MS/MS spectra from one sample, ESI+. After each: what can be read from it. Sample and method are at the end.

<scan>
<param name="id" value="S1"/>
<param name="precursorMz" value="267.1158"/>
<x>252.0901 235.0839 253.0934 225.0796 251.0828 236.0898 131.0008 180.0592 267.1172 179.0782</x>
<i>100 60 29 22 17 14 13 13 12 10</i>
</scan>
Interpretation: Likely metal adduct ion. Retention 5.8 min.

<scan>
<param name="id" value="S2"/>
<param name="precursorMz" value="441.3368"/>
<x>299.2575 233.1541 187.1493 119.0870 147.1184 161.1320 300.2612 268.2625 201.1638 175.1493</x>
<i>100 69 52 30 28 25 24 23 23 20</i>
<label>"" "C15H21O2+" "C14H19+" "C9H11+" "C11H15+" "" "" "" "C15H21+" "C13H19+"</label>
</scan>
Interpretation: Ion formula C29H45O3+; adduct and structure open. Retention 6.0 min.
Candidates for C29H44O3 [M+H]+, with the chance of each: Akebonic Acid, C=C1CCC2(C(=O)O)CCC3(C)C(=CCC4C5(C)CCC(O)C(C)(C)C5CCC43C)C2C1: 0.12; not listed: 0.88

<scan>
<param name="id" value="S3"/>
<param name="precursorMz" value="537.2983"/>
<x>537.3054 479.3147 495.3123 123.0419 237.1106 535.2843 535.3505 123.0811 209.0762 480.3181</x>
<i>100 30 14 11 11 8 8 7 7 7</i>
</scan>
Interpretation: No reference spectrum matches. No formula scored well. Retention 6.3 min.

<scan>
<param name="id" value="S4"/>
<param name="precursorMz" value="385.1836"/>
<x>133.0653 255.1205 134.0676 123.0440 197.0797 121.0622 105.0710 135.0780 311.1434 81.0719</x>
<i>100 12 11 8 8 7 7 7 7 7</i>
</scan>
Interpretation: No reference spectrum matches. No formula scored well. Low-mass fragments fit 105.0710 C8H9+. Retention 6.4 min.

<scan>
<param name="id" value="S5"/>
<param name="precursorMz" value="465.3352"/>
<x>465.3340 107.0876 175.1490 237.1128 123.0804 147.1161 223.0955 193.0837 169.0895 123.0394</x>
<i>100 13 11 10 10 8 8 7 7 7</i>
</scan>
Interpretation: Best ion formula, uncertain: C29H46NaO3+. Retention 6.5 min.

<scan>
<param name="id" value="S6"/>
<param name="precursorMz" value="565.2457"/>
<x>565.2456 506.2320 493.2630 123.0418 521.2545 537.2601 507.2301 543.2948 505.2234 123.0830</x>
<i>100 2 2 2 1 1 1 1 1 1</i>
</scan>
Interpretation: Best ion formula, uncertain: C33H33N4O5+. Retention 6.9 min.

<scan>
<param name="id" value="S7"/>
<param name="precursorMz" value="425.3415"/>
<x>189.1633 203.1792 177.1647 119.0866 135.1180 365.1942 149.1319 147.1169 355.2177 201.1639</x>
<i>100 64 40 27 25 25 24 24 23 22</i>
<label>"" "C15H23+" "C13H21+" "C9H11+" "C10H15+" "" "" "C11H15+" "" "C15H21+"</label>
</scan>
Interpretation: Ion formula C29H45O2+; adduct and structure open. Likely class: Prenol lipids. Retention 7.3 min.

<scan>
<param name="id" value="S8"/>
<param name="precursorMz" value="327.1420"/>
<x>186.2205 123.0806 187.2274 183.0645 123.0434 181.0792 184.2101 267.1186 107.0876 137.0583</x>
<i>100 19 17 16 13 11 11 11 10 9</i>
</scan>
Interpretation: Best ion formula, uncertain: C14H24NaO7+. This spectrum alone may not be enough to confirm it. Retention 7.3 min.

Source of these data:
Species: Rhinoceros unicornis
Acquired on: maXis
Preparation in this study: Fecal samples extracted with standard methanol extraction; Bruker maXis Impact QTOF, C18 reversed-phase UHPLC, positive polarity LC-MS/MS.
Study design: Fecal extracts from rhinoceros were analysed by LC-MS/MS before and after fecal microbiota transplant (FMT).
Extract: methanol
Method: maXis C18 UHPLC positive
Material: feces
Study: SD Zoo - Rhino FMT - Maxis
Accession: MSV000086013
